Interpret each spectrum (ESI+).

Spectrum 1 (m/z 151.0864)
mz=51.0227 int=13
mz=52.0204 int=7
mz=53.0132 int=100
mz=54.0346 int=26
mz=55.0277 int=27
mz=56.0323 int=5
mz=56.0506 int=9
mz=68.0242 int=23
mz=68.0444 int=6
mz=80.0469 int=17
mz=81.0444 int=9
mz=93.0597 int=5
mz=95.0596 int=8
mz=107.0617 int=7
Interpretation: Ion formula probably C8H11N2O+. Elutes at 0.5 min.

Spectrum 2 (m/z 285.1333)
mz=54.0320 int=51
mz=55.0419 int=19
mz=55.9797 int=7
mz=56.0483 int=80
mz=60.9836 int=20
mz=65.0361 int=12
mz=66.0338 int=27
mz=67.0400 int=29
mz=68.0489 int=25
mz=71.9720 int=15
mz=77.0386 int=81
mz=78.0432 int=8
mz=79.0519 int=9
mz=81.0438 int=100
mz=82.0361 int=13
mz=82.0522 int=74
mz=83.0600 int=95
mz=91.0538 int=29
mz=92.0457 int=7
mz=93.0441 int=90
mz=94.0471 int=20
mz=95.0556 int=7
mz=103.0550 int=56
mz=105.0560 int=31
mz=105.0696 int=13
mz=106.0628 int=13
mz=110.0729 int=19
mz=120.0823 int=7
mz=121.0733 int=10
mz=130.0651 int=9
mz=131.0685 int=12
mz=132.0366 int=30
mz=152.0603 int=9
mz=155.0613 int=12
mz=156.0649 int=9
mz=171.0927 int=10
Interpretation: Mass differences fit C6H12O6 to 105.0696. Small ions: 130.0651 C9H8N+, 77.0386 C6H5+, 66.0338 C4H4N+, 56.0483 C3H6N+, 54.0320 C3H4N+. Candidate ion formulas, none certain: C15H17N4O2+, score 0.50. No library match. Elutes at 0.7 min.

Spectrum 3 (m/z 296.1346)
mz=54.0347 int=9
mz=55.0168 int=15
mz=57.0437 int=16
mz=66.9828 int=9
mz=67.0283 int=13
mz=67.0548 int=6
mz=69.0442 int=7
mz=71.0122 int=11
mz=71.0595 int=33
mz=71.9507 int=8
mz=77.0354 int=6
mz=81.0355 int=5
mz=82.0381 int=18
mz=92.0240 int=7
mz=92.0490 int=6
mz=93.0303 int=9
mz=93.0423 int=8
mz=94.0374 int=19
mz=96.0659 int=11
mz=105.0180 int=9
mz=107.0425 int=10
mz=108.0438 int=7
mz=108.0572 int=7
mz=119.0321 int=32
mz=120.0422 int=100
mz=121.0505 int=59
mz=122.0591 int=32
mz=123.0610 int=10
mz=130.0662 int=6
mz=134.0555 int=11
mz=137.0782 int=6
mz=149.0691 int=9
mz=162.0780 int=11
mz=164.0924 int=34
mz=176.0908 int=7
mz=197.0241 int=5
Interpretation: Mass differences fit C5H8O4 to 164.0924. Assigned ions: 122.0591 C7H8NO+, 82.0381 C3H4N3+, 71.0595 C3H7N2+, 57.0437 C2H5N2+. [M+H]+ of C12H17N5O4, probably N6,N6-Dimethyladenosine, CN(C)c1ncnc2c1ncn2C1OC(CO)C(O)C1O. Elutes at 0.7 min.
Structure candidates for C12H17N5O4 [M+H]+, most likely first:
  N6,N6-Dimethyladenosine, CN(C)c1ncnc2c1ncn2C1OC(CO)C(O)C1O: 0.79
  5-[6-(dimethylamino)purin-9-yl]-2,3,4-trihydroxypentanal, CN(C)c1ncnc2c1ncn2CC(O)C(O)C(O)C=O: 0.04
  none of these: 0.17

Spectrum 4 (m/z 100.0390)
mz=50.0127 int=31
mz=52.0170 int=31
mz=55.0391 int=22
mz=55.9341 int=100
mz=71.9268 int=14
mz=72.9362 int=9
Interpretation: The ion is C4H6NO2+. A better scan would help confirm this. Much of the strong signal is not assigned to this ion. Elutes at 0.7 min.

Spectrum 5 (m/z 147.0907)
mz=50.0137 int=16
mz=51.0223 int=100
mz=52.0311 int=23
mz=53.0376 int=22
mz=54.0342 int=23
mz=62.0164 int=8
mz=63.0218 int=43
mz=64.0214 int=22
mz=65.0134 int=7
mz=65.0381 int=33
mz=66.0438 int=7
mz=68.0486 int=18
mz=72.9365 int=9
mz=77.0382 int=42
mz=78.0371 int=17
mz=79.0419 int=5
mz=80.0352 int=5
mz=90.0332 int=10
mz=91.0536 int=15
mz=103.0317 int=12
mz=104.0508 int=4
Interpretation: Fragments: 77.0382 C6H5+, 65.0381 C5H5+, 63.0218 C5H3+, 54.0342 C3H4N+, 53.0376 C4H5+, 51.0223 C4H3+. [M+H]+ of C9H10N2; best candidate, uncertain: Dimethylbenzimidazole, Cc1cc2nc[nH]c2cc1C. Elutes at 0.7 min.
Structure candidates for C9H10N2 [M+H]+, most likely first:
  Dimethylbenzimidazole, Cc1cc2nc[nH]c2cc1C: 0.50
  1,3-Dimethylpyrrolo[1,2-a]pyrazine, Cc1cn2cccc2c(C)n1: 0.06
  3,4-Dimethylpyrrolo[1,2-a]pyrazine, Cc1ncc2cccn2c1C: 0.05
  none of these: 0.39

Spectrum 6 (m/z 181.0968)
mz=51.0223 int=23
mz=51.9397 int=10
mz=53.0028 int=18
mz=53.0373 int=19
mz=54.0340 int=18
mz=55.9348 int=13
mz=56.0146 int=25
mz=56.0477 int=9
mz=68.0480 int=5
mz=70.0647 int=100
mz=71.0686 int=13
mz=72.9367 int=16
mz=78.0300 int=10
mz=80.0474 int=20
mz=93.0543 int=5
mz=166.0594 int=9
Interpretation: The ion is C9H13N2O2+. A better scan would help confirm this. Elutes at 0.5 min.

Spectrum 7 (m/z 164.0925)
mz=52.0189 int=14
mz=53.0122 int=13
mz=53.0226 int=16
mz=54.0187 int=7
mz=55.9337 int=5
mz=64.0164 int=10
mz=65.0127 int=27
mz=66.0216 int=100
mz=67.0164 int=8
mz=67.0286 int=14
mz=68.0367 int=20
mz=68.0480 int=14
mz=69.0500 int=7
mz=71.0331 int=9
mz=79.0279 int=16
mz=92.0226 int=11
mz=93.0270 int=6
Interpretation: [M+H]+ of C7H9N5, probably 6-dimethylaminopurine, CN(C)c1ncnc2nc[nH]c12. Elutes at 0.7 min.
Structure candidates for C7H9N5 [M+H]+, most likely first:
  6-dimethylaminopurine, CN(C)c1ncnc2nc[nH]c12: 0.85
  none of these: 0.15

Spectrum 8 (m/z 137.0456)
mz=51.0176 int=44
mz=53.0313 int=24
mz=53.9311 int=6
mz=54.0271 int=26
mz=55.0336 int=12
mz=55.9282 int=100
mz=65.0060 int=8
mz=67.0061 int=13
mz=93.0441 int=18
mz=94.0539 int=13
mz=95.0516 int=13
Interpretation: The ion is C5H5N4O+. A better scan would help confirm this. Much of the strong signal is not assigned to this ion. Elutes at 0.5 min.

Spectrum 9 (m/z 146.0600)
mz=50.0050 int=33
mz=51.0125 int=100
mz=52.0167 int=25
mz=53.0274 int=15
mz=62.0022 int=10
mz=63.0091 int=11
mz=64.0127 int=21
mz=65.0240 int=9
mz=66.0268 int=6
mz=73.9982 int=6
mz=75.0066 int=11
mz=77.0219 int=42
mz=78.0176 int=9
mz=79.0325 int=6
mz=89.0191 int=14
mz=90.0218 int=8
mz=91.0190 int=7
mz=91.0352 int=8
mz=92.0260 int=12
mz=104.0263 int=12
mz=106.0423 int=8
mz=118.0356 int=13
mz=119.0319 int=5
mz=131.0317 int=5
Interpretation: Ion formula probably C9H8NO+. Much of the strong signal is not assigned to this ion. Elutes at 0.8 min.

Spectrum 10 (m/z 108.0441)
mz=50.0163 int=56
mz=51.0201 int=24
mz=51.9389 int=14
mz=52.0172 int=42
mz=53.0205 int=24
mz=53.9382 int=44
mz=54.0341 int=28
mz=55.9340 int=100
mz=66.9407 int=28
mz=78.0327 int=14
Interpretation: Mass differences fit CH2O to 78.0327. Ion formula probably C6H6NO+. A better scan would help confirm this. Much of the strong signal is not assigned to this ion. Elutes at 0.8 min.

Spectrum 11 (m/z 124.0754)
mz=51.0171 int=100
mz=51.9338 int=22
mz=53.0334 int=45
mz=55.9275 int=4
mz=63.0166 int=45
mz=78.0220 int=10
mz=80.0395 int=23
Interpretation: The ion is C7H10NO+. Much of the strong signal is not assigned to this ion. Elutes at 0.5 min.

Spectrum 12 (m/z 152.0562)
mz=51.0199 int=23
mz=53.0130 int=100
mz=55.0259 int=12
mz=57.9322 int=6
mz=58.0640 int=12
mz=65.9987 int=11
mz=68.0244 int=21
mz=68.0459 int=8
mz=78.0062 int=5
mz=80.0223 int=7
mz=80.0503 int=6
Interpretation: The ion is C5H6N5O+. A better scan would help confirm this. Elutes at 0.5 min.

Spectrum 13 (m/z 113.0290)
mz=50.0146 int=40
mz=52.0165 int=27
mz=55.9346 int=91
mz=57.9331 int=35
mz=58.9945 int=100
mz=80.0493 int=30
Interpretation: Small ions: 80.0493 C5H6N+, 52.0165 C3H2N+. Formula: undetermined. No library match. Elutes at 0.6 min.

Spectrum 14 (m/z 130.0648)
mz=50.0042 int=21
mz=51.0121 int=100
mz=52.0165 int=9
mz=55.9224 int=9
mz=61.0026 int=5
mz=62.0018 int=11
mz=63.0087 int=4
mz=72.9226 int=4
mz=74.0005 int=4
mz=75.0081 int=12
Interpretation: Mass differences fit C5H8 to 62.0018. Ion formula probably C9H8N+. Much of the strong signal is not assigned to this ion. Elutes at 0.8 min.

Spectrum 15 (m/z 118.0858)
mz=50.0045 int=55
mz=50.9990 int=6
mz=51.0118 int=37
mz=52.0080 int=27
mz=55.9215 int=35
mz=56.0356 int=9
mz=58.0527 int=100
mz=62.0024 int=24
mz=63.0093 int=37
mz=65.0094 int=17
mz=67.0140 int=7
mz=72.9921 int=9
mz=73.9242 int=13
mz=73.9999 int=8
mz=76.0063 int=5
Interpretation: Ion formula probably C5H12NO2+. Much of the strong signal is not assigned to this ion. Elutes at 0.8 min.

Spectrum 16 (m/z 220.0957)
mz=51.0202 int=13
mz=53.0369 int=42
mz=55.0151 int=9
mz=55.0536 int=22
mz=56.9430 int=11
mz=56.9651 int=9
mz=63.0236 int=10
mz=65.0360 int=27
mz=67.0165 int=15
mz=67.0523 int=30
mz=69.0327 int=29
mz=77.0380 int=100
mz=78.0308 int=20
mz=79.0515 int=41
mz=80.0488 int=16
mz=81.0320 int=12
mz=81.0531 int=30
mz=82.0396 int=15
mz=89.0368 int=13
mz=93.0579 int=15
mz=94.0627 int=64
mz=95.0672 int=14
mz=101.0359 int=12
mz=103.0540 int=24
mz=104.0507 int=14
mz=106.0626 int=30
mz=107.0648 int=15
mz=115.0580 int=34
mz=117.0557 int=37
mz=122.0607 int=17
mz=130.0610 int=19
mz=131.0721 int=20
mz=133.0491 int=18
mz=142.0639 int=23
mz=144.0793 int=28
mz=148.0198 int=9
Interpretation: Assigned ions: 117.0557 C5H9O3+, 77.0380 C6H5+, 69.0327 C4H5O+, 53.0369 C4H5+. Ion formula probably C12H14NO3+. Elutes at 0.7 min.

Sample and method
Organism: Antarctic bacteria
Mass spectrometer: Agilent QTOF
Medium: M2
Treatment: lipopolysaccharide (LPS)
Dataset: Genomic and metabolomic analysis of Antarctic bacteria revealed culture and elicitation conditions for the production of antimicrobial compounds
Tags: Metabolome, Antarctic, Bacteria
Repository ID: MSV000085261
